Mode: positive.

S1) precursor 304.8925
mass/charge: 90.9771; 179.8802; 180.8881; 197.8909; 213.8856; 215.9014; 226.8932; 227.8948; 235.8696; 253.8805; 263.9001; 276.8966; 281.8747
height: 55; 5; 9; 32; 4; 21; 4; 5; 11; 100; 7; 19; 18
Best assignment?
Reads as inorganic or metal-containing ion. RT 85 s.

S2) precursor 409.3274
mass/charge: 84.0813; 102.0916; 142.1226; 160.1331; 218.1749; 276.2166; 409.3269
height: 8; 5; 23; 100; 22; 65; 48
ion: C5H10N+; C5H12NO+; C8H16NO+; C8H18NO2+; C11H24NO3+; C14H30NO4+; C20H45N2O6+ (precursor)
Best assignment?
Ion C20H45N2O6+, likely [M+H]+ of C20H44N2O6; structure open. A better scan would help confirm this. RT 86 s.

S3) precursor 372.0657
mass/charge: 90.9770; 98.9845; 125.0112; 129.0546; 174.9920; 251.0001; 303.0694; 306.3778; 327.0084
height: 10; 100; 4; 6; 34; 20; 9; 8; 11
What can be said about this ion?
Neutral losses: C2H7N to 327.0084. Fragments with one fitting formula: 129.0546 C6H9O3+. RT 87 s.

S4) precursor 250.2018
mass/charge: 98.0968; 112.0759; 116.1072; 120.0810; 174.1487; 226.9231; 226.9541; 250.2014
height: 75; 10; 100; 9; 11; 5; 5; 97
ion: C6H12N+; C6H10NO+; C6H14NO+; C8H10N+; C9H20NO2+ loss of C3H8O2; -; -; C12H28NO4+ (precursor)
What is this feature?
Ion formula probably C12H28NO4+. RT 87 s.

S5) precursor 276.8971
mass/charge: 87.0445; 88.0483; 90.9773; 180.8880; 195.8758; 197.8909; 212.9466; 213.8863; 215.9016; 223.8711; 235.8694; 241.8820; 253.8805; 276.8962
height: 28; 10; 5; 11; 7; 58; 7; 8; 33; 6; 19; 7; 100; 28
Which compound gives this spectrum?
Reads as inorganic or metal-containing ion. RT 87 s.

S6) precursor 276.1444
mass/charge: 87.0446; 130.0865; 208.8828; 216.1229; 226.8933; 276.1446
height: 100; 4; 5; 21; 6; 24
ion: C4H7O2+; C6H12NO2+; -; C10H18NO4+ loss of C2H4O2; -; C12H22NO6+ (precursor)
What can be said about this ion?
Likely 2-[bis(2-acetyloxyethyl)amino]ethyl acetate, CC(=O)OCCN(CCOC(C)=O)CCOC(C)=O (C12H21NO6, [M+H]+). Likely class: Carboxylic acids and derivatives. RT 87 s.
Candidates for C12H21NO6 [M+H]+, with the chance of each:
2-[bis(2-acetyloxyethyl)amino]ethyl acetate, CC(=O)OCCN(CCOC(C)=O)CCOC(C)=O 74%
something else 26%

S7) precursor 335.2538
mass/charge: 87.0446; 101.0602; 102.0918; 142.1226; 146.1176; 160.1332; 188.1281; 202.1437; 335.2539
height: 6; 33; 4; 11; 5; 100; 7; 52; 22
ion: C4H7O2+; C5H9O2+; C5H12NO+; C8H16NO+; C7H16NO2+; C8H18NO2+; C9H18NO3+; C10H20NO3+; C16H35N2O5+ (precursor)
What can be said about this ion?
Ion C16H35N2O5+, likely [M+H]+ of C16H34N2O5; structure open. RT 89 s.
Candidates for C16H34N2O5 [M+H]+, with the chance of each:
CC(=O)OC(C)CN(CCN(CC(C)O)CC(C)O)CC(C)O (in silico) 15%
something else 85%

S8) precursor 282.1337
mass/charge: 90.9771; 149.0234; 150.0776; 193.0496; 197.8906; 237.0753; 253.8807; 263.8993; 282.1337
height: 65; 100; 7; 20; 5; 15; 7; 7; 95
ion: -; C8H5O3+; -; C10H9O4+ loss of C4H11NO; -; C12H13O5+ loss of C2H7N; -; -; C14H20NO5+ (precursor)
Which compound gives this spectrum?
Ion formula probably C14H20NO5+. RT 90 s.

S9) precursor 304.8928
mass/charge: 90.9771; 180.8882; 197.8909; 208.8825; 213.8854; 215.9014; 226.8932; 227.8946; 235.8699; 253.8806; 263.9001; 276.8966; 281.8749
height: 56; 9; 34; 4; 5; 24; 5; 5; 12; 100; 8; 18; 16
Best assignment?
Reads as inorganic or metal-containing ion. RT 90 s.

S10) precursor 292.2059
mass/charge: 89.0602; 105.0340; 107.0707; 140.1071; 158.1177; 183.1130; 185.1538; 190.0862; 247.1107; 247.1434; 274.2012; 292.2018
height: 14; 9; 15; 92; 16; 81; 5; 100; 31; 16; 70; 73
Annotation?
Fragments with one fitting formula: 158.1177 C8H16NO2+, 89.0602 C4H9O2+. RT 91 s.

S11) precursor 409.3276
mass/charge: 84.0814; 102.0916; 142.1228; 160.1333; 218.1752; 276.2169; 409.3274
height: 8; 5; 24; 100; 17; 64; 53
ion: C5H10N+; C5H12NO+; C8H16NO+; C8H18NO2+; C11H24NO3+; C14H30NO4+; C20H45N2O6+ (precursor)
What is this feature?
Ion C20H45N2O6+, likely [M+H]+ of C20H44N2O6; structure open. A better scan would help confirm this. RT 92 s.

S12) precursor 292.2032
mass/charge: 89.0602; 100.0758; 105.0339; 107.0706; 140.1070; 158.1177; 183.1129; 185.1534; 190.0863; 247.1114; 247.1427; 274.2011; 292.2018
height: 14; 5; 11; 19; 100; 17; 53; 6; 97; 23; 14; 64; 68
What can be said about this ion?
Fragments with one fitting formula: 158.1177 C8H16NO2+, 140.1070 C8H14NO+, 89.0602 C4H9O2+. RT 92 s.

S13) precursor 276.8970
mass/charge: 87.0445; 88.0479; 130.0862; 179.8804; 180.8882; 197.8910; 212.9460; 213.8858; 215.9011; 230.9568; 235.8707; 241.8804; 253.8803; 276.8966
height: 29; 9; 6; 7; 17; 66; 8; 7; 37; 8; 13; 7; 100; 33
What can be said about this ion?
Reads as inorganic or metal-containing ion. RT 92 s.

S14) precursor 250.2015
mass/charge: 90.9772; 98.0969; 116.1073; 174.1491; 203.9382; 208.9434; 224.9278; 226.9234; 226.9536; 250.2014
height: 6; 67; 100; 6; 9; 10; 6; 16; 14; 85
ion: -; C6H12N+; C6H14NO+; C9H20NO2+ loss of C3H8O2; -; -; -; -; -; C12H28NO4+ (precursor)
Identity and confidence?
Ion formula probably C12H28NO4+. RT 92 s.

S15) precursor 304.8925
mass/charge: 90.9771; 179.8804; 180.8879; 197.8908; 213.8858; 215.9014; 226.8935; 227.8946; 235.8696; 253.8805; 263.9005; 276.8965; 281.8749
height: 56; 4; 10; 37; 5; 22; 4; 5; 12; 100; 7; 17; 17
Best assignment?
Reads as inorganic or metal-containing ion. RT 96 s.

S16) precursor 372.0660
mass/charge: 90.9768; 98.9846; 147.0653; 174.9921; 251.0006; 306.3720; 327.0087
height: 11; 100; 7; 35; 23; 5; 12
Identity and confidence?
Neutral losses: C2H7N to 327.0087. Tentative formulas, best first: C9H20NNaO11P+ 0.46. RT 97 s.

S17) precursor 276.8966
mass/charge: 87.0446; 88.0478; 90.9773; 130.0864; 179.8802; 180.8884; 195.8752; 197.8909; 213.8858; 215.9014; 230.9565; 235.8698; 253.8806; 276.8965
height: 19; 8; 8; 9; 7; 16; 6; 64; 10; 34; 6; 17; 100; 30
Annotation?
Reads as inorganic or metal-containing ion. RT 97 s.

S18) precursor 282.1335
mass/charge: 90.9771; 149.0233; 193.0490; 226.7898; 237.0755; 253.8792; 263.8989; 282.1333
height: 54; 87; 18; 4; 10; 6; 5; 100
ion: -; C8H5O3+; C10H9O4+ loss of C4H11NO; -; C12H13O5+ loss of C2H7N; -; -; C14H20NO5+ (precursor)
What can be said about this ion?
Ion formula probably C14H20NO5+. RT 100 s.

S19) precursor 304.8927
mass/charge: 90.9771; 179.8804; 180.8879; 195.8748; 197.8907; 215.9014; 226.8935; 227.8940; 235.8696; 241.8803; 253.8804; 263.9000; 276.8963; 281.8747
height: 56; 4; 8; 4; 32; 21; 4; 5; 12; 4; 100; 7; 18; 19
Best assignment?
Reads as inorganic or metal-containing ion. RT 101 s.

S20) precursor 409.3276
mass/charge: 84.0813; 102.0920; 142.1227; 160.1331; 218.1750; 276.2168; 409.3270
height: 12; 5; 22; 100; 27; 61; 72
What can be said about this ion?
Fragments with one fitting formula: 160.1331 C8H18NO2+, 142.1227 C8H16NO+, 102.0920 C5H12NO+, 84.0813 C5H10N+. Tentative formulas, best first: C20H45N2O6+ 0.21. RT 102 s.

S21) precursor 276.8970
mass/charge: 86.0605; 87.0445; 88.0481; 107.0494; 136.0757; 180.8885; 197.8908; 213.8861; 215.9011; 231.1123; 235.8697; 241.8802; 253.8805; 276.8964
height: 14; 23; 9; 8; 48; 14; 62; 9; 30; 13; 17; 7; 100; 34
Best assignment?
Reads as inorganic or metal-containing ion. RT 103 s.

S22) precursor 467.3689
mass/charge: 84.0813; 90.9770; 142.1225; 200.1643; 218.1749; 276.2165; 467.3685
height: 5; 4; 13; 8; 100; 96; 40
ion: C5H10N+; -; C8H16NO+; C11H22NO2+; C11H24NO3+; C14H30NO4+; C23H51N2O7+ (precursor)
Identity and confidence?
Ion formula probably C23H51N2O7+. RT 106 s.

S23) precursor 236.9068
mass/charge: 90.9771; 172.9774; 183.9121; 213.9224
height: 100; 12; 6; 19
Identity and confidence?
Reads as inorganic or metal-containing ion. RT 107 s.

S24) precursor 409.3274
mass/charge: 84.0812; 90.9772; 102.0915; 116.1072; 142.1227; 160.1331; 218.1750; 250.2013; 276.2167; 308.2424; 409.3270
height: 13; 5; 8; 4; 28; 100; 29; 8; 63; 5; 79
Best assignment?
Fragments with one fitting formula: 160.1331 C8H18NO2+, 142.1227 C8H16NO+, 102.0915 C5H12NO+, 84.0812 C5H10N+. Tentative formulas, best first: C20H45N2O6+ 0.29. RT 107 s.

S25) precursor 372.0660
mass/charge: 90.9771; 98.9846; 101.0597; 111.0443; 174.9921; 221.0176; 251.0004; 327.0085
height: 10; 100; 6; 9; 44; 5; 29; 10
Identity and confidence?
Neutral losses: C2H7N to 327.0085. Fragments with one fitting formula: 111.0443 C6H7O2+, 101.0597 C5H9O2+. Tentative formulas, best first: C9H20NNaO11P+ 0.42. RT 108 s.

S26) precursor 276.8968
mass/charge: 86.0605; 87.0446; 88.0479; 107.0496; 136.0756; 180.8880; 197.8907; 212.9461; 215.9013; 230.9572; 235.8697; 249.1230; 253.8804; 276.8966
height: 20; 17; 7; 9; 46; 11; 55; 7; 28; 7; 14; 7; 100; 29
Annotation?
Reads as inorganic or metal-containing ion. RT 108 s.

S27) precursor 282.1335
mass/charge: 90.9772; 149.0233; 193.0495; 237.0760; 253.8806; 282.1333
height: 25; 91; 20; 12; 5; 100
ion: -; C8H5O3+; C10H9O4+ loss of C4H11NO; C12H13O5+ loss of C2H7N; -; C14H20NO5+ (precursor)
Annotation?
Ion formula probably C14H20NO5+. RT 110 s.

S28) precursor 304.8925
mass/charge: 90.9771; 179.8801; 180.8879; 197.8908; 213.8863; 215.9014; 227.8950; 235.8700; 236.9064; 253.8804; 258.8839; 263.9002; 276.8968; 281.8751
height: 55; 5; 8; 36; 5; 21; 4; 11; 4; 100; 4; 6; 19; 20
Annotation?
Reads as inorganic or metal-containing ion. RT 111 s.

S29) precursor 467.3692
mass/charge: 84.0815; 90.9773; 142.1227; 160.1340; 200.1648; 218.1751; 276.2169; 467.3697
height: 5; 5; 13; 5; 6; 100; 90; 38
ion: C5H10N+; -; C8H16NO+; C8H18NO2+; C11H22NO2+; C11H24NO3+; C14H30NO4+; C23H51N2O7+ (precursor)
Annotation?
Ion formula probably C23H51N2O7+. RT 111 s.

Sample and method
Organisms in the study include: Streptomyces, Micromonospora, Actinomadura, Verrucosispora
Acquired on: Q Exactive
Preparation in this study: Strains grown 7 days in medium A1 at 30 C, broth extracted with EtOAc, dissolved in MeOH at 2 mg/mL; Vanquish UHPLC, Kinetex C18 column, Q Exactive positive mode DDA.
Study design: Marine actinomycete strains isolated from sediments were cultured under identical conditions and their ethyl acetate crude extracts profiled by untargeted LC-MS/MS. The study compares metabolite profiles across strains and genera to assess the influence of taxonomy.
Material: bacterial culture crude extract
Method: Q Exactive, C18, positive mode
Medium: medium A1
Strain: PTE-006
Extract: ethyl acetate
Time: 7 days
Study: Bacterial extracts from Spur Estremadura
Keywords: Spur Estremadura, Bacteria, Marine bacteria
